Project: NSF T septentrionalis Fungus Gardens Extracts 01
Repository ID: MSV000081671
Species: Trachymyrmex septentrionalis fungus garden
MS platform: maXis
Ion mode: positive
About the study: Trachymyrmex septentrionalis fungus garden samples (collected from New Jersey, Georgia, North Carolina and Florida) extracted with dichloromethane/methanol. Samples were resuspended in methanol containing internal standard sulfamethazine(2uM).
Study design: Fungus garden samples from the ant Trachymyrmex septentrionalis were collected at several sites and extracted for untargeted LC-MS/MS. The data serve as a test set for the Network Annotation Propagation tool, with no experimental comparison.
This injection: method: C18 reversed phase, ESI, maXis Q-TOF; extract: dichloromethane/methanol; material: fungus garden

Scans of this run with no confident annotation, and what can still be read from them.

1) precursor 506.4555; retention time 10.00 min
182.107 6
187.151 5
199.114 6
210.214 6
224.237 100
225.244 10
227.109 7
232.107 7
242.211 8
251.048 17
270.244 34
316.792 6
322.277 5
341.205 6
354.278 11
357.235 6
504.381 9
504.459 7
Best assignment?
Ion formula probably C32H60NO3+.
Peak assignments: 224.237 C15H30N+ | 242.211 C14H28NO2+

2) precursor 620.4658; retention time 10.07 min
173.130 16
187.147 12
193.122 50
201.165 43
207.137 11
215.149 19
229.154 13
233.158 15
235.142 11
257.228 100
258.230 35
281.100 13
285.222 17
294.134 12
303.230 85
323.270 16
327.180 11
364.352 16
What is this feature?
Ion formula probably C40H62NO4+. A better scan would help confirm this.

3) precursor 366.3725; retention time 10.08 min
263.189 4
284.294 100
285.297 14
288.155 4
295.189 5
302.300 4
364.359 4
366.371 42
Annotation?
Ion C24H48NO+, likely [M+H]+ of C24H47NO; structure open. A better scan would help confirm this.
Chance of each structure for C24H47NO [M+H]+: N-cyclohexyloctadecanamide, CCCCCCCCCCCCCCCCCC(=O)NC1CCCCC1: 0.23 | none of these: 0.77
Peak assignments: 284.294 C18H38NO+ | 366.371 C24H48NO+ (precursor)

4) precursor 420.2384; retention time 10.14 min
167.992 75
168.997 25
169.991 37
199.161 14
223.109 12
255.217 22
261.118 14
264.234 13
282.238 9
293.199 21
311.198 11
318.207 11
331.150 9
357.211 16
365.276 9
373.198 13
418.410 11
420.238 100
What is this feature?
Ion formula probably C23H34NO6+. A better scan would help confirm this.

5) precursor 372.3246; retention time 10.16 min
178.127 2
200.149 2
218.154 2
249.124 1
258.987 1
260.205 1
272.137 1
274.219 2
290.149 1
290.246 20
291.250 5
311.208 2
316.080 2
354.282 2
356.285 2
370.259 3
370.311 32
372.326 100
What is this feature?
Composition C25H42NO+; not identified further. A better scan would help confirm this.

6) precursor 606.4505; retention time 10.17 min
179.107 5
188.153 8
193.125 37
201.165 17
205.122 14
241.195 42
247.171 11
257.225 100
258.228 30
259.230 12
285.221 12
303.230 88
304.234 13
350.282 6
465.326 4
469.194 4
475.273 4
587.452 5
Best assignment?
Ion formula probably C39H60NO4+. A better scan would help confirm this.
Peak assignments: 179.107 C11H15O2+ | 205.122 C13H17O2+ | 241.195 C18H25+ | 257.225 C19H29+ | 285.221 C20H29O+ | 303.230 C20H31O2+

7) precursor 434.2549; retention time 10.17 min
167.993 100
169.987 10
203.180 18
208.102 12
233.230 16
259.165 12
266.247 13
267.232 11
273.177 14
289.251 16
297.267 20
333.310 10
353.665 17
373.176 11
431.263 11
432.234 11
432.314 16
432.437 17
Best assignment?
Ion formula probably C24H36NO6+. A better scan would help confirm this.
Peak assignments: 203.180 C15H23+ | 266.247 C17H32NO+ | 267.232 C17H31O2+ | 289.251 C20H33O+

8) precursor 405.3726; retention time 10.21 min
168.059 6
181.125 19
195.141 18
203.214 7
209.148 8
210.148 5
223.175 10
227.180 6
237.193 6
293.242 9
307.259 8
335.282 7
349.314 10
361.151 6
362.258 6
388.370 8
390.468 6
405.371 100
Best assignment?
Ion formula probably C27H49O2+.

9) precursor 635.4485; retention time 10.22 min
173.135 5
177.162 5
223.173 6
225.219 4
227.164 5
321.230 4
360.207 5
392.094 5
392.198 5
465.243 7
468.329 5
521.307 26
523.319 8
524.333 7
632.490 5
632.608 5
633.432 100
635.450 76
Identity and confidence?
Ion formula probably C35H64NaO8+. This ion alone may not settle the call.

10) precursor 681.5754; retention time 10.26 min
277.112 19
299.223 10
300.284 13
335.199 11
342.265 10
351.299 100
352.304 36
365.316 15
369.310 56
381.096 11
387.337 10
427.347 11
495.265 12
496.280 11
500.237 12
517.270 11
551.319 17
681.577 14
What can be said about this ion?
Ion formula probably C40H77N2O6+.
Chance of each structure for C40H76N2O6 [M+H]+: CCCCCCCCCCCCCC(CC(=O)NC(CCCN)C(=O)O)OC(=O)C(O)CCCCCCCCC1CC1CCCCCC: 0.15 | CCCCCCCCCCCCCC(CC(=O)NC(CCCN)C(=O)O)OC(=O)CC(O)CCCCCCCC1CC1CCCCCC: 0.06 | none of these: 0.79
Peak assignments: 299.223 C17H31O4+ | 335.199 C23H27O2+ | 342.265 C19H36NO4+ | 351.299 C21H39N2O2+ | 365.316 C22H41N2O2+ | 369.310 C21H41N2O3+ | 681.577 C40H77N2O6+ (precursor)

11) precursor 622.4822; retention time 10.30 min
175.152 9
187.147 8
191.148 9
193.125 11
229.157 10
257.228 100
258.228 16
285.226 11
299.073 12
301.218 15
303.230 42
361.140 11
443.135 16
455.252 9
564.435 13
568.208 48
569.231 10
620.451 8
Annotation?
Ion formula probably C40H64NO4+.

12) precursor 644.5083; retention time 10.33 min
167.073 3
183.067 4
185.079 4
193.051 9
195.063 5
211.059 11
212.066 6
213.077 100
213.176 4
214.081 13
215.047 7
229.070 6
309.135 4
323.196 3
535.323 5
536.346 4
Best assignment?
Ion formula probably C36H70NO8+. A better scan would help confirm this.
Peak assignments: 211.059 C10H11O5+ | 213.077 C10H13O5+ | 229.070 C10H13O6+

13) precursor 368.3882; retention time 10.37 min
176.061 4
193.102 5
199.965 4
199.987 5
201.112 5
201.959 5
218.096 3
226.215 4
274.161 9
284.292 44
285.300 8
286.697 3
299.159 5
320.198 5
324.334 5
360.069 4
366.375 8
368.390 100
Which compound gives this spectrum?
Ion formula probably C24H50NO+. A better scan would help confirm this.

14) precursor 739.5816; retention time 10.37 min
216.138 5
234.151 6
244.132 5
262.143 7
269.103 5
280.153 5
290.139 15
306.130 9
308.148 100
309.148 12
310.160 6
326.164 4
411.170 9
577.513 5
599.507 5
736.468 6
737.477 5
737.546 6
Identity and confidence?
Formula candidates: C42H79N2O8+, score 0.41. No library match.

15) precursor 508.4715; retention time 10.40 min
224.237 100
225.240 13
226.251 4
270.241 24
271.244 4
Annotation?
Ion formula probably C32H62NO3+.
Chance of each structure for C32H63NO4 [M+H-H2O]+: CCCCCCCCCCCCCCCC(=O)NC(C(=O)O)C(O)CCCCCCCCCCCCC (in silico): 0.16 | none of these: 0.84
Peak assignments: 224.237 C15H30N+ | 270.241 C16H32NO2+

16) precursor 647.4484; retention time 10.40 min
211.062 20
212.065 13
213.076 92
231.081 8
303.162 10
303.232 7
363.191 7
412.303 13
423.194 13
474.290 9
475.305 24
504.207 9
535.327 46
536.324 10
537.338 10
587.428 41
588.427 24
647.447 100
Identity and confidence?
Ion formula probably C36H64NaO8+. A better scan would help confirm this.
Peak assignments: 213.076 C10H13O5+ | 231.081 C17H11O+ | 303.232 C20H31O2+ | 475.305 C26H44NaO6+ | 537.338 C28H50NaO8+ | 587.428 C34H60NaO6+ | 647.447 C36H64NaO8+ (precursor)

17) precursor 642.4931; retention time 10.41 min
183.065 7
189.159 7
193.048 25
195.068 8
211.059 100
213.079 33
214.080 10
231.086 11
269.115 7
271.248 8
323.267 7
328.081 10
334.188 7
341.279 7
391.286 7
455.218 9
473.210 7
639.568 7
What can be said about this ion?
Ion formula probably C36H68NO8+. This ion alone may not settle the call.

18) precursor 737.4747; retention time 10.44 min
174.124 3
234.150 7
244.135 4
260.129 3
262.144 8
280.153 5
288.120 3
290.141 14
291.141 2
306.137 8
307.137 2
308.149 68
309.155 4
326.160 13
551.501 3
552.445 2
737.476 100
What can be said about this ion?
Ion formula probably C46H66NaO6+. This ion alone may not settle the call.

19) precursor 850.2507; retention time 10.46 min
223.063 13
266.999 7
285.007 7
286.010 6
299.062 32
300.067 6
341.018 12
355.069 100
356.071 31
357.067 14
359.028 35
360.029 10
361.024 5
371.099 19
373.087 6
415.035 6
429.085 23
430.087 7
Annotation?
Likely siloxane background ion.

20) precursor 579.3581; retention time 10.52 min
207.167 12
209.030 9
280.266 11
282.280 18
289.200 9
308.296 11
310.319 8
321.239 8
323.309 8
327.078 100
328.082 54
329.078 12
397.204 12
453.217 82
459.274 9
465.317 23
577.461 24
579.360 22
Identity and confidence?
Ion formula probably C36H52O4P+. A better scan would help confirm this.
Chance of each structure for C36H51O4P [M+H]+: bis(2-nonylphenyl) phenyl phosphate, CCCCCCCCCc1ccccc1OP(=O)(Oc1ccccc1)Oc1ccccc1CCCCCCCCC: 0.14 | bis(4-nonylphenyl) phenyl phosphate, CCCCCCCCCc1ccc(OP(=O)(Oc2ccccc2)Oc2ccc(CCCCCCCCC)cc2)cc1: 0.06 | none of these: 0.80
Peak assignments: 327.078 C18H16O4P+ | 453.217 C27H34O4P+ | 465.317 C34H41O+ | 579.360 C36H52O4P+ (precursor)

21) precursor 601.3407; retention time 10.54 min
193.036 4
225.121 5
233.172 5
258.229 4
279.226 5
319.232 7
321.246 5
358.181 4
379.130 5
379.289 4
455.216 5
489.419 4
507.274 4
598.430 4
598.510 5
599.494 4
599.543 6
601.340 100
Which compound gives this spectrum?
Composition C36H51NaO4P+; not identified further. This ion alone may not settle the call.

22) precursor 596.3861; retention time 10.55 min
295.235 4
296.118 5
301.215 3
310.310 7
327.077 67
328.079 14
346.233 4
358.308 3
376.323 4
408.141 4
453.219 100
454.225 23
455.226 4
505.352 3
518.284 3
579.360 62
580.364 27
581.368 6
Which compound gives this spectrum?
Ion C36H55NO4P+, likely [M+NH4]+ of C36H51O4P; structure open.
Chance of each structure for C36H51O4P [M+NH4]+: bis(4-nonylphenyl) phenyl phosphate, CCCCCCCCCc1ccc(OP(=O)(Oc2ccccc2)Oc2ccc(CCCCCCCCC)cc2)cc1: 0.07 | bis(2-nonylphenyl) phenyl phosphate, CCCCCCCCCc1ccccc1OP(=O)(Oc1ccccc1)Oc1ccccc1CCCCCCCCC: 0.07 | none of these: 0.86
Peak assignments: 310.310 C20H40NO+ | 327.077 C18H16O4P+ | 453.219 C27H34O4P+ | 579.360 C36H52O4P+

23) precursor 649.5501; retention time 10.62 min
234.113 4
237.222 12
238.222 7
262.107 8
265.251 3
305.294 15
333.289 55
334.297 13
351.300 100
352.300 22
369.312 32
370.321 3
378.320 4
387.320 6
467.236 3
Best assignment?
Ion C39H73N2O5+, likely [M+H]+ of C39H72N2O5; structure open.
Peak assignments: 237.222 C16H29O+ | 262.107 C14H16NO4+ | 305.294 C20H37N2+ | 333.289 C21H37N2O+ | 334.297 C21H38N2O+• | 351.300 C21H39N2O2+ | 352.300 C25H38N+ | 369.312 C21H41N2O3+ | 378.320 C20H44NO5+ | 387.320 C21H43N2O4+

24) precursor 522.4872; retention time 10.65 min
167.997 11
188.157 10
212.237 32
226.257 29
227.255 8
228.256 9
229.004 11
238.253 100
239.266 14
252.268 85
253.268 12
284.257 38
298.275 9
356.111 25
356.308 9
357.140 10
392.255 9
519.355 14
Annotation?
Ion formula probably C33H64NO3+.
Peak assignments: 212.237 C14H30N+ | 238.253 C16H32N+ | 252.268 C17H34N+ | 284.257 C17H34NO2+ | 298.275 C18H36NO2+

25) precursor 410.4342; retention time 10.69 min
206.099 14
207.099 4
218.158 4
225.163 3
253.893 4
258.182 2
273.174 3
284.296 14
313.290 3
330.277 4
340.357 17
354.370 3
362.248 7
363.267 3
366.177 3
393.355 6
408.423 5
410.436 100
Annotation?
Ion formula probably C27H56NO+. A better scan would help confirm this.
